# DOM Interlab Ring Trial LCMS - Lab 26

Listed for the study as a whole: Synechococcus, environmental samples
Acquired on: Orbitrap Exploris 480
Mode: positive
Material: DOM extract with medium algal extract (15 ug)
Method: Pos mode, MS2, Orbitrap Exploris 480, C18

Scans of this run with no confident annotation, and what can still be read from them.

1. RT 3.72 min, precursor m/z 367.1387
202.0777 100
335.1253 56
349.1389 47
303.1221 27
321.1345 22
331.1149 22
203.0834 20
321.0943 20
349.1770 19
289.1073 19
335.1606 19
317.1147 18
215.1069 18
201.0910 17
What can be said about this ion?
Ion C18H23O8+, likely [M+H]+ of C18H22O8; structure open. A better scan would help confirm this.
Fragment ions: m/z 201.0910 C13H13O2+; m/z 215.1069 C14H15O2+; m/z 289.1073 C16H17O5+ (C2H6O3 lost); m/z 303.1221 C17H19O5+ (CH2O2 + H2O lost)

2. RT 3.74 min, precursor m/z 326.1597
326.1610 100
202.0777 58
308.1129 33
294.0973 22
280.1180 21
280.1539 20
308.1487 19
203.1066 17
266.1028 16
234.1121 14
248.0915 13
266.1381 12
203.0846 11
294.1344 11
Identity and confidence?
Ion C16H24NO6+, likely [M+H]+ of C16H23NO6; structure open.
Fragment ions: m/z 203.1066 C13H15O2+; m/z 234.1121 C13H16NO3+ (C3H8O3 lost); m/z 248.0915 C13H14NO4+ (C3H10O2 lost); m/z 266.1028 C13H16NO5+ (C3H8O lost); m/z 266.1381 C14H20NO4+ (C2H4O2 lost); m/z 280.1180 C14H18NO5+ (C2H6O lost); m/z 280.1539 C15H22NO4+ (CH2O2 lost); m/z 294.1344 C15H20NO5+ (CH4O lost); m/z 308.1487 C16H22NO5+ (H2O lost); m/z 326.1610 precursor

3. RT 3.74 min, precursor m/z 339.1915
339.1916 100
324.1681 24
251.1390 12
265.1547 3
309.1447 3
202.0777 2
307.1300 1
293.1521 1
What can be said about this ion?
Tentative composition C17H27N2O5+.
Fragment ions: m/z 251.1390 C13H19N2O3+ (C4H8O2 lost); m/z 265.1547 C14H21N2O3+ (C3H6O2 lost); m/z 309.1447 C15H21N2O5+ (C2H6 lost); m/z 324.1681 C16H24N2O5+•; m/z 339.1916 precursor

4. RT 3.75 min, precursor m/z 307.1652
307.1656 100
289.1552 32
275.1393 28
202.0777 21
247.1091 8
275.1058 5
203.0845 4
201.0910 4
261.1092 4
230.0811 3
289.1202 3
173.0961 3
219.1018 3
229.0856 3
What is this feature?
Ion C16H23N2O4+, likely [M+H]+ of C16H22N2O4; structure open.
Fragment ions: m/z 173.0961 C12H13O+; m/z 201.0910 C13H13O2+; m/z 219.1018 C13H15O3+ (C3H8N2O lost); m/z 229.0856 C14H13O3+ (C2H10N2O lost); m/z 230.0811 C13H12NO3+ (C3H11NO lost); m/z 275.1393 C15H19N2O3+ (CH4O lost); m/z 289.1552 C16H21N2O3+ (H2O lost); m/z 307.1656 precursor

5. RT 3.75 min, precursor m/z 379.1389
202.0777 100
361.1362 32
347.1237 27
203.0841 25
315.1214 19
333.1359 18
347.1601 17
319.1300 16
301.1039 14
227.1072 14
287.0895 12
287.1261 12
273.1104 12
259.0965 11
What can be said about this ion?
Composition C19H23O8+; not identified further. A better scan would help confirm this.

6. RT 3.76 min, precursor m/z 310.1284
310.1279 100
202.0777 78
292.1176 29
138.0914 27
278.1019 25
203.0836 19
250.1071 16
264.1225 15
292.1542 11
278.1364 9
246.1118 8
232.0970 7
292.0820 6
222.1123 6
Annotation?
Ion C15H20NO6+, likely [M+H]+ of C15H19NO6; structure open.

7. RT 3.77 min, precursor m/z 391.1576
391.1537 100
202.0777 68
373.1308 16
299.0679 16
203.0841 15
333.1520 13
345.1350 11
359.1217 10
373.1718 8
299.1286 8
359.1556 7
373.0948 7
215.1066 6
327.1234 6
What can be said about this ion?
Probably not a sample metabolite as such: calcium adduct ion, CaC15H31N2O5S+.

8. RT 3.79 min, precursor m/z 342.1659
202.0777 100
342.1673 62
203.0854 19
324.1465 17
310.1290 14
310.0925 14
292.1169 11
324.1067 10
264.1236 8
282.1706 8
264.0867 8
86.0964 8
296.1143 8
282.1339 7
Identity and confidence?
Tentative composition C15H24N3O6+. This spectrum alone may not be enough to confirm it.

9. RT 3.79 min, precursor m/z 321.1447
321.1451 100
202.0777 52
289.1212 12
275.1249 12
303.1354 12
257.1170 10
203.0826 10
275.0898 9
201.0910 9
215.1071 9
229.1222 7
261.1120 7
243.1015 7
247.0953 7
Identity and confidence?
Composition C16H21N2O5+; not identified further. This ion alone may not settle the call.

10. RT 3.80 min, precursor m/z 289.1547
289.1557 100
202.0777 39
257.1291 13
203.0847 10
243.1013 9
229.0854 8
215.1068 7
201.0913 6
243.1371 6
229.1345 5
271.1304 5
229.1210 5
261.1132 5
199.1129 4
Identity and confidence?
Ion C16H21N2O3+, likely [M+H]+ of C16H20N2O3; structure open.
Fragment ions: m/z 201.0913 C13H13O2+ (C3H8N2O lost); m/z 215.1068 C14H15O2+ (C2H6N2O lost); m/z 229.0854 C14H13O3+ (C2H8N2 lost); m/z 229.1345 C14H17N2O+ (C2H4O2 lost); m/z 243.1013 C15H15O3+ (CH6N2 lost); m/z 257.1291 C15H17N2O2+ (CH4O lost); m/z 289.1557 precursor

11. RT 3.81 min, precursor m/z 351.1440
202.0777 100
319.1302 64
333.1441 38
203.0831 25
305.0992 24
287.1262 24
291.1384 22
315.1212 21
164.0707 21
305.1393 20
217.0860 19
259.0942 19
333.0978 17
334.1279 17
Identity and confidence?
Composition C18H23O7+; not identified further. A better scan would help confirm this.

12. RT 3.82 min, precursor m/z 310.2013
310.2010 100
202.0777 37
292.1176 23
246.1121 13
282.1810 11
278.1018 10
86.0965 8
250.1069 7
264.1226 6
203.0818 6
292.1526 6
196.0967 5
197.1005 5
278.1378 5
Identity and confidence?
Low-mass fragments fit 86.0965 C5H12N+. Commonly read as 86.0965 (leucine or isoleucine immonium), though other structures fit.

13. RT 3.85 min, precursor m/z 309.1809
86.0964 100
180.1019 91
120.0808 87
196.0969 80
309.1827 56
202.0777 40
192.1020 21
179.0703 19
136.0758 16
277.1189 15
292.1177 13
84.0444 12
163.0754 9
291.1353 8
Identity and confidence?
Low-mass fragments fit 136.0758 C8H10NO+, 120.0808 C8H10N+, 86.0964 C5H12N+, 84.0444 C4H6NO+. Commonly read as 136.0758 (tyrosine immonium), 120.0808 (phenylalanine immonium), 86.0964 (leucine or isoleucine immonium), though other structures fit. Candidate ion formulas, none certain: C16H25N2O4+, score 0.35.

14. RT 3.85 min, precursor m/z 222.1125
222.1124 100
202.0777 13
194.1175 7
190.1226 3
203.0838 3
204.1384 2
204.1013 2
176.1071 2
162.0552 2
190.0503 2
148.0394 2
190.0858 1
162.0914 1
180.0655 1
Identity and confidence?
Ion C12H16NO3+, likely [M+H]+ of C12H15NO3; structure open.

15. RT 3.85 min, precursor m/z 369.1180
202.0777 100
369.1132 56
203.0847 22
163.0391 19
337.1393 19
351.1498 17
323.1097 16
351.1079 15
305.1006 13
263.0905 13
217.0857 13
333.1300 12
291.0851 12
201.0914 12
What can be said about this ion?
Neutral losses: H2O to 351.1079. Candidate ion formulas, none certain: C17H21O9+, score 0.92. If right, neutral C17H20O9, [M+H]+. Under C17H21O9+: fragments: 351.1079 C17H19O8+, 263.0905 C14H15O5+, 217.0857 C13H13O3+, 201.0914 C13H13O2+, 163.0391 C9H7O3+.

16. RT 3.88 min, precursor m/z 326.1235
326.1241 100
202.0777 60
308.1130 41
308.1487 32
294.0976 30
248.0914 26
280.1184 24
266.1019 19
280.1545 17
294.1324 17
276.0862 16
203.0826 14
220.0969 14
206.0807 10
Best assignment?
Tentative composition C15H20NO7+.
Fragment ions: m/z 206.0807 C11H12NO3+; m/z 220.0969 C12H14NO3+; m/z 248.0914 C13H14NO4+ (C2H6O3 lost); m/z 266.1019 C13H16NO5+ (C2H4O2 lost); m/z 276.0862 C14H14NO5+ (CH6O2 lost); m/z 280.1184 C14H18NO5+ (CH2O2 lost); m/z 294.0976 C14H16NO6+ (CH4O lost); m/z 308.1130 C15H18NO6+ (H2O lost); m/z 326.1241 precursor

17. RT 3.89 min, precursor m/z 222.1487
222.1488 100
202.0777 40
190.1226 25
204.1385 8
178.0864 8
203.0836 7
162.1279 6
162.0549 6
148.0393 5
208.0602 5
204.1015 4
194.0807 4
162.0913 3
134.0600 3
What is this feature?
Tentative composition C13H20NO2+.

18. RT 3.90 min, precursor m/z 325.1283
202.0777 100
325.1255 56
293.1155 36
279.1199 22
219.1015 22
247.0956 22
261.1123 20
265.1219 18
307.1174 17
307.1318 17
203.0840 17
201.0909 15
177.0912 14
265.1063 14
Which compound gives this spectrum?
Ion C16H21O7+, likely [M+H]+ of C16H20O7; structure open.
Fragment ions: m/z 177.0912 C11H13O2+; m/z 201.0909 C13H13O2+; m/z 219.1015 C13H15O3+; m/z 247.0956 C14H15O4+ (C2H6O3 lost); m/z 261.1123 C15H17O4+ (CH2O2 + H2O lost); m/z 265.1063 C14H17O5+ (C2H4O2 lost); m/z 307.1174 C16H19O6+ (H2O lost); m/z 325.1255 precursor

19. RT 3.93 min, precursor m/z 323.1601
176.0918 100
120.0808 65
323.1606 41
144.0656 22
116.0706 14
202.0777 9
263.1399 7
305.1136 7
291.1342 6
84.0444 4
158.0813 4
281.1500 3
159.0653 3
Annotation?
[M+H]+ of C16H22N2O5; probably COC(=O)CCC(NC(=O)C(N)Cc1ccccc1)C(=O)OC or a near isomer.
Fragment ions: m/z 84.0444 C4H6NO+; m/z 116.0706 C5H10NO2+; m/z 120.0808 C8H10N+; m/z 144.0656 C6H10NO3+; m/z 176.0918 C7H14NO4+; m/z 263.1399 C14H19N2O3+ (C2H4O2 lost); m/z 291.1342 C15H19N2O4+ (CH4O lost); m/z 323.1606 precursor
Chance of each structure for C16H22N2O5 [M+H]+: COC(=O)CCC(NC(=O)C(N)Cc1ccccc1)C(=O)OC (72%); not listed (28%)

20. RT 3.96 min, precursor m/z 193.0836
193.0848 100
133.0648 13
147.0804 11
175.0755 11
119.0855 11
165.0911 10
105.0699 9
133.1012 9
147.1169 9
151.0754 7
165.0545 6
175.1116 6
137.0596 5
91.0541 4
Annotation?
Ion C9H14NaO3+, likely [M+Na]+ of C9H14O3; structure open.

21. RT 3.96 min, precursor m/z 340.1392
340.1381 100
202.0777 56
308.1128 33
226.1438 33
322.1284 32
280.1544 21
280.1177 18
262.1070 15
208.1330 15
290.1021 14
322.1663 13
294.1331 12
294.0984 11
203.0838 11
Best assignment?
Tentative composition C16H22NO7+.
Fragment ions: m/z 208.1330 C12H18NO2+; m/z 226.1438 C12H20NO3+; m/z 262.1070 C14H16NO4+ (C2H6O3 lost); m/z 280.1177 C14H18NO5+ (C2H4O2 lost); m/z 290.1021 C15H16NO5+ (CH6O2 lost); m/z 294.1331 C15H20NO5+ (CH2O2 lost); m/z 308.1128 C15H18NO6+ (CH4O lost); m/z 322.1284 C16H20NO6+ (H2O lost); m/z 340.1381 precursor

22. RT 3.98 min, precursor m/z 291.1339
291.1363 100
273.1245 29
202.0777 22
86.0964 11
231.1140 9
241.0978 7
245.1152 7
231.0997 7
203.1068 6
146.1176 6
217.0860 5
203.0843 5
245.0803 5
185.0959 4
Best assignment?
Low-mass fragments fit 86.0964 C5H12N+. Commonly read as 86.0964 (leucine or isoleucine immonium), though other structures fit.

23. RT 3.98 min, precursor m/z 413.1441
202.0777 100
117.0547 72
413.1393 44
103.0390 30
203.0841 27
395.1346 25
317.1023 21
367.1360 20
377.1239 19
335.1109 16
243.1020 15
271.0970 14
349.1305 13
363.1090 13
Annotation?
Ion C19H25O10+, likely [M+H]+ of C19H24O10; structure open.
Fragment ions: m/z 103.0390 C4H7O3+; m/z 117.0547 C5H9O3+; m/z 243.1020 C15H15O3+; m/z 271.0970 C16H15O4+; m/z 317.1023 C17H17O6+ (C2H8O4 lost); m/z 377.1239 C19H21O8+ (2 H2O lost); m/z 395.1346 C19H23O9+ (H2O lost); m/z 413.1393 precursor

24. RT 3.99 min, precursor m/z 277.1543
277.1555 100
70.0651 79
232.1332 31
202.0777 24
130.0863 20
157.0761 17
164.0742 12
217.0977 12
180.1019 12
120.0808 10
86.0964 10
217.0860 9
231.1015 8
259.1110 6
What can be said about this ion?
Ion C15H21N2O3+, likely [M+H]+ of C15H20N2O3; structure open. A better scan would help confirm this.
Fragment ions: m/z 70.0651 C4H8N+; m/z 86.0964 C5H12N+; m/z 120.0808 C8H10N+; m/z 130.0863 C6H12NO2+; m/z 157.0761 C10H9N2+; m/z 180.1019 C10H14NO2+ (C5H7NO lost); m/z 217.0860 C13H13O3+ (C2H8N2 lost); m/z 217.0977 C12H13N2O2+ (C3H8O lost); m/z 231.1015 C14H15O3+ (CH6N2 lost); m/z 232.1332 C14H18NO2+ (CH3NO lost); m/z 277.1555 precursor

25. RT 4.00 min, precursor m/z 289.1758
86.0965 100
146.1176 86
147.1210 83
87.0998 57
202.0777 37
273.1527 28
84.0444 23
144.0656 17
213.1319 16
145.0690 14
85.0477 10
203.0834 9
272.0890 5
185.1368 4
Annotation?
Ion C13H25N2O5+, likely [M+H]+ of C13H24N2O5; structure open. Much of the strong signal is not assigned to this ion.

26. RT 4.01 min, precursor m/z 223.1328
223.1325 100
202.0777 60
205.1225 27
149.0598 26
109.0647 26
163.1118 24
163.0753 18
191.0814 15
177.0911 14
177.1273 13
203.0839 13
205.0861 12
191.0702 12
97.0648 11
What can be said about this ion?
Composition C13H19O3+; not identified further.
Fragment ions: m/z 97.0648 C6H9O+; m/z 109.0647 C7H9O+; m/z 149.0598 C9H9O2+ (C4H10O lost); m/z 163.0753 C10H11O2+ (C3H8O lost); m/z 163.1118 C11H15O+ (C2H4O2 lost); m/z 177.0911 C11H13O2+ (C2H6O lost); m/z 177.1273 C12H17O+ (CH2O2 lost); m/z 205.1225 C13H17O2+ (H2O lost); m/z 223.1325 precursor

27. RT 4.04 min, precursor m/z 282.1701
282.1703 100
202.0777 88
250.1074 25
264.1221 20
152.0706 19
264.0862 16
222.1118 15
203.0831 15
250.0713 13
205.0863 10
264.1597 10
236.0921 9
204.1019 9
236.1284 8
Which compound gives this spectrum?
Tentative composition C15H24NO4+.

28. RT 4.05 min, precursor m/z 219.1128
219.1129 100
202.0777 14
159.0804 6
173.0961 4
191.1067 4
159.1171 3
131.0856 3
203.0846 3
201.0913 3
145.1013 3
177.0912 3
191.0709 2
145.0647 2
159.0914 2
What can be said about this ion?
Tentative composition C12H15N2O2+.

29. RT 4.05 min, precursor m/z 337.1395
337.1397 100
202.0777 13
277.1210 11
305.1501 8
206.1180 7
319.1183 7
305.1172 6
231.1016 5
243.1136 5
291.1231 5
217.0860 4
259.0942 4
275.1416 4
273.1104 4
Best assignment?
Tentative composition C16H21N2O6+. This spectrum alone may not be enough to confirm it.
